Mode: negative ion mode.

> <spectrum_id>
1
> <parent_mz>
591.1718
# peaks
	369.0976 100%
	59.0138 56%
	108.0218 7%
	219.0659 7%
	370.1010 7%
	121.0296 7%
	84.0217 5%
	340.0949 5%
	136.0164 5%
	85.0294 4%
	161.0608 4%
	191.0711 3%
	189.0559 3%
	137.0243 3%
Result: The ion is C28H31O14-. Energy setting: 27.5.

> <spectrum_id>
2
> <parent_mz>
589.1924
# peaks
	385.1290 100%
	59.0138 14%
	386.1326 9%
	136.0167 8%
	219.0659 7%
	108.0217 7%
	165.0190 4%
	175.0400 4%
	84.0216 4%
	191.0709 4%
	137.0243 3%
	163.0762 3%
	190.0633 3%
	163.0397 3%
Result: Likely formula C29H34O13 ([M-H]-, ion C29H33O13-). Energy setting: 27.5.
Peak assignments: m/z 385.1290 C21H21O7- | m/z 219.0659 C12H11O4- | m/z 59.0138 C2H3O2-

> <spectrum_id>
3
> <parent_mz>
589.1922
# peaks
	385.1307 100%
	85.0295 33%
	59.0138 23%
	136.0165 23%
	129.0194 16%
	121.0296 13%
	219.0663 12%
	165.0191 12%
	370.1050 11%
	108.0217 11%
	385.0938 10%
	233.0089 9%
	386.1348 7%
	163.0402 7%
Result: Tentative composition C29H33O13-. Energy setting: 27.5.
Peak assignments: m/z 385.1307 C21H21O7- | m/z 385.0938 C20H17O8- | m/z 219.0663 C12H11O4- | m/z 165.0191 C8H5O4- | m/z 163.0402 C9H7O3- | m/z 136.0165 C7H4O3-• | m/z 129.0194 C5H5O4- | m/z 121.0296 C7H5O2- | m/z 108.0217 C6H4O2-• | m/z 85.0295 C4H5O2- | m/z 59.0138 C2H3O2-

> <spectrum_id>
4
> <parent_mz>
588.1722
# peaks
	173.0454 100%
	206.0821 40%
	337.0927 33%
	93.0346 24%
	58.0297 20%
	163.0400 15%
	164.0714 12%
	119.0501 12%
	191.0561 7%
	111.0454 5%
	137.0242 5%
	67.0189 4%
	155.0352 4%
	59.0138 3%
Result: Candidate ion formulas, none certain: C28H30NO13- (90% of fragment height). If right, neutral C28H31NO13, [M-H]-. If C28H30NO13-: assigned ions: 337.0927 C16H17O8-, 206.0821 C11H12NO3-, 191.0561 C7H11O6-, 173.0454 C7H9O5-, 164.0714 C9H10NO2-, 163.0400 C9H7O3-, 137.0242 C7H5O3-, 119.0501 C8H7O-, 111.0454 C6H7O2-, 93.0346 C6H5O-, 67.0189 C4H3O-, 58.0297 C2H4NO-. Energy setting: 27.5.

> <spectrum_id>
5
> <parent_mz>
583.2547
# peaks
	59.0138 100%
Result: Tentative composition C32H39O10-. Energy setting: 27.5.
Peak assignments: m/z 59.0138 C2H3O2-

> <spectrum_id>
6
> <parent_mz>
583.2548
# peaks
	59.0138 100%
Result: Tentative composition C32H39O10-. Energy setting: 27.5.
Peak assignments: m/z 59.0138 C2H3O2-

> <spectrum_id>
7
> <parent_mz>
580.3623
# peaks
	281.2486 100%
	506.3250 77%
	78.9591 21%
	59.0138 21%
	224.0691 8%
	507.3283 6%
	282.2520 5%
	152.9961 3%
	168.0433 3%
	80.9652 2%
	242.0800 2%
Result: Tentatively the lipid LPC 18:1 (C26H52NO7P, [M+CH3COO]-). Energy setting: 27.5.
Peak assignments: m/z 506.3250 C25H49NO7P- | m/z 281.2486 C18H33O2- | m/z 224.0691 C7H15NO5P- | m/z 78.9591 O3P- | m/z 59.0138 C2H3O2-

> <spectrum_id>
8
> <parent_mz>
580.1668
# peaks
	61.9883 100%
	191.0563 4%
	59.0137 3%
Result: Candidate ion formulas, none certain: C26H30NO14- (89% of fragment height). Energy setting: 27.5.

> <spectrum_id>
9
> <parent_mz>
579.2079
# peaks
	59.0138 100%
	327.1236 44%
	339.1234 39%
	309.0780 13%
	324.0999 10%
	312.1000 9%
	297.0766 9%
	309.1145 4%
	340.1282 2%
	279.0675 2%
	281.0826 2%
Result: [M+CH3COO]- of C26H32O11; probably Dehydrodiconiferyl alcohol 4-O-beta-D-glucopyranoside, COc1cc(C2Oc3c(OC)cc(C=CCO)cc3C2CO)ccc1OC1OC(CO)C(O)C(O)C1O or a near isomer. Likely class: 2-arylbenzofuran flavonoids. Energy setting: 27.5.
Peak assignments: m/z 327.1236 C19H19O5- | m/z 309.0780 C18H13O5- | m/z 297.0766 C17H13O5- | m/z 59.0138 C2H3O2-
Candidates for C26H32O11 [M+CH3COO]-, with the chance of each: Dehydrodiconiferyl alcohol 4-O-beta-D-glucopyranoside, COc1cc(C2Oc3c(OC)cc(C=CCO)cc3C2CO)ccc1OC1OC(CO)C(O)C(O)C1O (36%) | COc1cc(C2Oc3c(OC)cc(C=CCO)cc3C2COC2OC(CO)C(O)C(O)C2O)ccc1O (10%) | COc1cc(C2Oc3c(OC)cc(C=CCOC4OC(CO)C(O)C(O)C4O)cc3C2CO)ccc1O (10%) | COc1cc(C2Oc3c(OC)cc(C4(O)CC4)cc3C2CO)ccc1OC1OC(CO)C(O)C(O)C1O (4%) | something else (40%)

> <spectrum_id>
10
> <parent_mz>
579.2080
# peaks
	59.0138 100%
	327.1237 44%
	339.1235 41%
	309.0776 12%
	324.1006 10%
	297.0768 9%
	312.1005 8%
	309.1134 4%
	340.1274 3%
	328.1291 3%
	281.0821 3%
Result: [M+CH3COO]- of C26H32O11; probably Dehydrodiconiferyl alcohol 4-O-beta-D-glucopyranoside, COc1cc(C2Oc3c(OC)cc(C=CCO)cc3C2CO)ccc1OC1OC(CO)C(O)C(O)C1O or a near isomer. Likely class: 2-arylbenzofuran flavonoids. Energy setting: 27.5.
Peak assignments: m/z 339.1235 C20H19O5- | m/z 327.1237 C19H19O5- | m/z 324.1006 C19H16O5-• | m/z 309.1134 C19H17O4- | m/z 309.0776 C18H13O5- | m/z 297.0768 C17H13O5- | m/z 59.0138 C2H3O2-
Candidates for C26H32O11 [M+CH3COO]-, with the chance of each: Dehydrodiconiferyl alcohol 4-O-beta-D-glucopyranoside, COc1cc(C2Oc3c(OC)cc(C=CCO)cc3C2CO)ccc1OC1OC(CO)C(O)C(O)C1O (36%) | COc1cc(C2Oc3c(OC)cc(C=CCO)cc3C2COC2OC(CO)C(O)C(O)C2O)ccc1O (10%) | COc1cc(C2Oc3c(OC)cc(C=CCOC4OC(CO)C(O)C(O)C4O)cc3C2CO)ccc1O (10%) | COc1cc(C2Oc3c(OC)cc(C4(O)CC4)cc3C2CO)ccc1OC1OC(CO)C(O)C(O)C1O (4%) | something else (40%)

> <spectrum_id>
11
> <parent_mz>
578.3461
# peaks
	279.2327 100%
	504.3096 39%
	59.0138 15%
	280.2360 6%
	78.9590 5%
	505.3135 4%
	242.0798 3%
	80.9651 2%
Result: Tentatively the lipid LPC 18:2 (C26H50NO7P, [M+CH3COO]-). Energy setting: 27.5.
Peak assignments: m/z 504.3096 C25H47NO7P- | m/z 279.2327 C18H31O2- | m/z 78.9590 O3P- | m/z 59.0138 C2H3O2-

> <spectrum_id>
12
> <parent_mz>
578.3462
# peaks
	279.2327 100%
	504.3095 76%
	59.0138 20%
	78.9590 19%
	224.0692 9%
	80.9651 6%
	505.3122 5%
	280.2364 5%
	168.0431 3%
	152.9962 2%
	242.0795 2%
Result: Tentatively the lipid LPC 18:2 (C26H50NO7P, [M+CH3COO]-). Energy setting: 27.5.
Peak assignments: m/z 504.3095 C25H47NO7P- | m/z 279.2327 C18H31O2- | m/z 224.0692 C7H15NO5P- | m/z 78.9590 O3P- | m/z 59.0138 C2H3O2-

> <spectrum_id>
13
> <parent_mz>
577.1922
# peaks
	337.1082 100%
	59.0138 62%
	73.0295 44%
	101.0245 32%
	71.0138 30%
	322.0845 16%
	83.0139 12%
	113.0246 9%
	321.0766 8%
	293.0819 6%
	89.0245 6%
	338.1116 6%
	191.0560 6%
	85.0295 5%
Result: Tentative composition C28H33O13-. Energy setting: 27.5.
Peak assignments: m/z 337.1082 C20H17O5- | m/z 322.0845 C19H14O5-• | m/z 321.0766 C19H13O5- | m/z 293.0819 C18H13O4- | m/z 191.0560 C7H11O6- | m/z 113.0246 C5H5O3- | m/z 101.0245 C4H5O3- | m/z 89.0245 C3H5O3- | m/z 85.0295 C4H5O2- | m/z 83.0139 C4H3O2- | m/z 73.0295 C3H5O2- | m/z 71.0138 C3H3O2- | m/z 59.0138 C2H3O2-

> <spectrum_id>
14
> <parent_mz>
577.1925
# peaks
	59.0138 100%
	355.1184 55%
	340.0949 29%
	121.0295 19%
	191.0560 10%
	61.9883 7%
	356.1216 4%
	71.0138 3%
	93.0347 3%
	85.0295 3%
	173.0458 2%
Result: [M+CH3COO]- of C26H30O11; a weak lead is simplexoside, COc1cc(C2OCC3C(c4ccc5c(c4)OCO5)OCC23)ccc1OC1OC(CO)C(O)C(O)C1O or something close to it. Energy setting: 27.5.
Peak assignments: m/z 355.1184 C20H19O6- | m/z 340.0949 C19H16O6-• | m/z 191.0560 C7H11O6- | m/z 121.0295 C7H5O2- | m/z 59.0138 C2H3O2-
Candidates for C26H30O11 [M+CH3COO]-, with the chance of each: simplexoside, COc1cc(C2OCC3C(c4ccc5c(c4)OCO5)OCC23)ccc1OC1OC(CO)C(O)C(O)C1O (22%) | something else (78%)

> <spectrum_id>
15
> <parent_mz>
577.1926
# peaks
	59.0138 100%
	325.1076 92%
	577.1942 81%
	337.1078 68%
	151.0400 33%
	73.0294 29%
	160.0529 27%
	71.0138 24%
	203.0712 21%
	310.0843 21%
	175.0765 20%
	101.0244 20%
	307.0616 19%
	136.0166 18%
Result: Likely formula C26H30O11 ([M+CH3COO]-, ion C28H33O13-). Energy setting: 27.5.
Peak assignments: m/z 577.1942 C28H33O13- (precursor) | m/z 307.0616 C18H11O5- | m/z 203.0712 C12H11O3- | m/z 175.0765 C11H11O2- | m/z 160.0529 C10H8O2-• | m/z 151.0400 C8H7O3- | m/z 136.0166 C7H4O3-• | m/z 101.0244 C4H5O3- | m/z 73.0294 C3H5O2- | m/z 71.0138 C3H3O2- | m/z 59.0138 C2H3O2-
Candidates for C26H30O11 [M+CH3COO]-, with the chance of each: COc1cc(C2Oc3c(OC)cc(C=CC=O)cc3C2COC2OC(CO)C(O)C(O)C2O)ccc1O (10%) | something else (90%)

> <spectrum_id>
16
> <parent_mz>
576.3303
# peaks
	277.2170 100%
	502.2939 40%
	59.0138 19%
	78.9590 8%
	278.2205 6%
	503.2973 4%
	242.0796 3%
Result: Tentative composition C28H51NO9P-. Energy setting: 27.5.

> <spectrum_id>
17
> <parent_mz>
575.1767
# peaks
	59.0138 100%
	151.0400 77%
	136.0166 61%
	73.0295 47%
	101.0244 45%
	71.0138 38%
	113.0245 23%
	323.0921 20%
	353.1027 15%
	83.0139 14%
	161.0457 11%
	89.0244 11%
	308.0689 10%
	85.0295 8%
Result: Tentative composition C28H31O13-. Energy setting: 27.5.
Peak assignments: m/z 308.0689 C18H12O5-• | m/z 161.0457 C6H9O5- | m/z 151.0400 C8H7O3- | m/z 136.0166 C7H4O3-• | m/z 113.0245 C5H5O3- | m/z 101.0244 C4H5O3- | m/z 89.0244 C3H5O3- | m/z 85.0295 C4H5O2- | m/z 83.0139 C4H3O2- | m/z 73.0295 C3H5O2- | m/z 71.0138 C3H3O2- | m/z 59.0138 C2H3O2-
Candidates for C28H32O13 [M-H]-, with the chance of each: Podophyllotoxin, glucoside, COc1cc(C2c3cc4c(cc3C(OC3OC(CO)C(O)C(O)C3O)C3COC(=O)C23)OCO4)cc(OC)c1OC (19%) | something else (81%)

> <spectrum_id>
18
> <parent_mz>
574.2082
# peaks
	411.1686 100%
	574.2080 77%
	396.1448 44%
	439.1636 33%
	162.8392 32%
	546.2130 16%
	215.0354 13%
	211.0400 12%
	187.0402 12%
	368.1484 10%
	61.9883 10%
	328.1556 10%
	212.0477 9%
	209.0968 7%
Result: Neutral losses: CO to 546.2130. Candidate ion formulas, none certain: C24H36N3O11S- (89% of fragment height). Energy setting: 27.5.

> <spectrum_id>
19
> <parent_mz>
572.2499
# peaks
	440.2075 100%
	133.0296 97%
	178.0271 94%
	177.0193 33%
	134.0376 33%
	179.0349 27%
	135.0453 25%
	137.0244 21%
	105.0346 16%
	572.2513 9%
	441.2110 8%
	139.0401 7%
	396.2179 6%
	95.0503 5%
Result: Neutral losses: C5H8O4 to 440.2075. Candidate ion formulas, none certain: C30H38NO10- (96% of fragment height). If right, neutral C30H39NO10, [M-H]-. If C30H38NO10-: fragments: 440.2075 C25H30NO6-, 396.2179 C24H30NO4-, 179.0349 C9H7O4-, 177.0193 C9H5O4-, 139.0401 C7H7O3-, 137.0244 C7H5O3-, 135.0453 C8H7O2-, 133.0296 C8H5O2-, 105.0346 C7H5O-, 95.0503 C6H7O-. Energy setting: 27.5.

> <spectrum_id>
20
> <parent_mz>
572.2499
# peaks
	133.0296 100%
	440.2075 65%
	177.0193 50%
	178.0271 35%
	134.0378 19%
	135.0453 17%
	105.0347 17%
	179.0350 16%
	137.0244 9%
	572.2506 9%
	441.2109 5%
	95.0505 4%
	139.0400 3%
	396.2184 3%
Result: Neutral losses: C5H8O4 to 440.2075. Candidate ion formulas, none certain: C30H38NO10- (97% of fragment height). If right, neutral C30H39NO10, [M-H]-. If C30H38NO10-: fragments: 440.2075 C25H30NO6-, 179.0350 C9H7O4-, 177.0193 C9H5O4-, 137.0244 C7H5O3-, 135.0453 C8H7O2-, 133.0296 C8H5O2-, 105.0347 C7H5O-. Energy setting: 27.5.

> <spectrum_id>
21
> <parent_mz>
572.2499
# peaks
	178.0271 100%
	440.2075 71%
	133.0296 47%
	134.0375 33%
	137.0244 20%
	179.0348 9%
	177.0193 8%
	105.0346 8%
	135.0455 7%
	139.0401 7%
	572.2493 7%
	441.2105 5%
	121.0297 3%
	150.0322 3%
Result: Neutral losses: C5H8O4 to 440.2075. Candidate ion formulas, none certain: C30H38NO10- (97% of fragment height). If right, neutral C30H39NO10, [M-H]-. If C30H38NO10-: fragment formulas: 440.2075 C25H30NO6-, 179.0348 C9H7O4-, 177.0193 C9H5O4-, 139.0401 C7H7O3-, 137.0244 C7H5O3-, 135.0455 C8H7O2-, 133.0296 C8H5O2-, 105.0346 C7H5O-. Energy setting: 27.5.

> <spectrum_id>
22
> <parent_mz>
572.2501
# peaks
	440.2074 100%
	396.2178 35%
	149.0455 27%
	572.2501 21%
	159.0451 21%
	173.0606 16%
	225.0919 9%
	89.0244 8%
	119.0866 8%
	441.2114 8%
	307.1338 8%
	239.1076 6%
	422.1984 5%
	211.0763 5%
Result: Neutral losses: C5H8O4 to 440.2074, C6H8O6 to 396.2178. Low-mass fragments fit 119.0866 C9H11-, 89.0244 C3H5O3-. Energy setting: 27.5.

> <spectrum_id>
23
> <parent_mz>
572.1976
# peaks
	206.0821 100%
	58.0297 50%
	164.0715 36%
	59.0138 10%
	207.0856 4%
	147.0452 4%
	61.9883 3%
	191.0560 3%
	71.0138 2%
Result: Low-mass fragments fit 59.0138 C2H3O2-, 58.0297 C2H4NO-. Energy setting: 27.5.

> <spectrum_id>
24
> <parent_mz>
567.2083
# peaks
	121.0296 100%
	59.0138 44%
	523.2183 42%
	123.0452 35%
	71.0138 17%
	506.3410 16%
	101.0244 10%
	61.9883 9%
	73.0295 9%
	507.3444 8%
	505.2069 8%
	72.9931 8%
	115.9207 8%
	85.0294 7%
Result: Likely formula C27H36O13 ([M-H]-, ion C27H35O13-). Energy setting: 27.5.
Peak assignments: m/z 523.2183 C26H35O11- | m/z 123.0452 C7H7O2- | m/z 121.0296 C7H5O2- | m/z 101.0244 C4H5O3- | m/z 85.0294 C4H5O2- | m/z 73.0295 C3H5O2- | m/z 72.9931 C2HO3- | m/z 71.0138 C3H3O2- | m/z 59.0138 C2H3O2-

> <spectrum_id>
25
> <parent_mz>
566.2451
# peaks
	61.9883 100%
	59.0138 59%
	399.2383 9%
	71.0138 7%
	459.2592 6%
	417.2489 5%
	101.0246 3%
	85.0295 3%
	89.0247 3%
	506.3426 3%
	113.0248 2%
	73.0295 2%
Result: Tentative composition C24H40NO14-. Energy setting: 27.5.
Peak assignments: m/z 71.0138 C3H3O2- | m/z 59.0138 C2H3O2-

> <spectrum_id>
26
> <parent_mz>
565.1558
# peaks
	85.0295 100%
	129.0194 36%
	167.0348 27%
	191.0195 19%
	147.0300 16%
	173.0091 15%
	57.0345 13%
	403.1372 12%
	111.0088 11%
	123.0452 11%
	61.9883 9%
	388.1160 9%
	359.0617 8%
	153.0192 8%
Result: Likely formula C26H30O14 ([M-H]-, ion C26H29O14-). Energy setting: 27.5.
Peak assignments: m/z 359.0617 C14H15O11- | m/z 191.0195 C6H7O7- | m/z 173.0091 C6H5O6- | m/z 167.0348 C8H7O4- | m/z 153.0192 C7H5O4- | m/z 147.0300 C5H7O5- | m/z 129.0194 C5H5O4- | m/z 123.0452 C7H7O2- | m/z 111.0088 C5H3O3- | m/z 85.0295 C4H5O2- | m/z 57.0345 C3H5O-

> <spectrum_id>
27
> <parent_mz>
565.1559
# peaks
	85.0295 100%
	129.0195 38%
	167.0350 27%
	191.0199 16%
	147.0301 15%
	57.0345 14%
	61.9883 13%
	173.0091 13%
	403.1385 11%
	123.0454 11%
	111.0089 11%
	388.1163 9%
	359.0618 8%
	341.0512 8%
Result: Tentative composition C26H29O14-. Energy setting: 27.5.
Peak assignments: m/z 359.0618 C14H15O11- | m/z 341.0512 C14H13O10- | m/z 191.0199 C6H7O7- | m/z 173.0091 C6H5O6- | m/z 167.0350 C8H7O4- | m/z 147.0301 C5H7O5- | m/z 129.0195 C5H5O4- | m/z 123.0454 C7H7O2- | m/z 111.0089 C5H3O3- | m/z 85.0295 C4H5O2- | m/z 57.0345 C3H5O-

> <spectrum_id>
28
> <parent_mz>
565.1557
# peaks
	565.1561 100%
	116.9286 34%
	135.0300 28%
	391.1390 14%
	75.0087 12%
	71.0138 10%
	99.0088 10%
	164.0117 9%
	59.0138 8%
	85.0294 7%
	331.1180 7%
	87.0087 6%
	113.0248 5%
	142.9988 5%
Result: Low-mass fragments fit 142.9988 C5H3O5-, 113.0248 C5H5O3-, 99.0088 C4H3O3-, 87.0087 C3H3O3-, 85.0294 C4H5O2-, 75.0087 C2H3O3-, 71.0138 C3H3O2-, 59.0138 C2H3O2-. Energy setting: 27.5.

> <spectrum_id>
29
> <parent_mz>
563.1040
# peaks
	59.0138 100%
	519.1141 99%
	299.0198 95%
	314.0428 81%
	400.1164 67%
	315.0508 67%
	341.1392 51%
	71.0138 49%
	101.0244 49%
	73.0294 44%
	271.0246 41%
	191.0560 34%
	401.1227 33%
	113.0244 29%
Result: [M-H]- of C25H24O15; probably Isorhamnetin 3-(6''-malonylglucoside), COc1cc(-c2oc3cc(O)cc(O)c3c(=O)c2OC2OC(COC(=O)CC(=O)O)C(O)C(O)C2O)ccc1O or a near isomer. Likely class: Flavonoids. Energy setting: 27.5.
Peak assignments: m/z 519.1141 C24H23O13- | m/z 400.1164 C21H20O8-• | m/z 315.0508 C16H11O7- | m/z 191.0560 C7H11O6- | m/z 113.0244 C5H5O3- | m/z 101.0244 C4H5O3- | m/z 73.0294 C3H5O2- | m/z 71.0138 C3H3O2- | m/z 59.0138 C2H3O2-
Candidates for C25H24O15 [M-H]-, with the chance of each: Isorhamnetin 3-(6''-malonylglucoside), COc1cc(-c2oc3cc(O)cc(O)c3c(=O)c2OC2OC(COC(=O)CC(=O)O)C(O)C(O)C2O)ccc1O (29%) | something else (71%)

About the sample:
Study organism: Zanthoxylum armatum
Acquired on: Q Exactive
Dataset: Reference metabolome of Zanthoxylum armatum, several tissues, redundant spectra removed
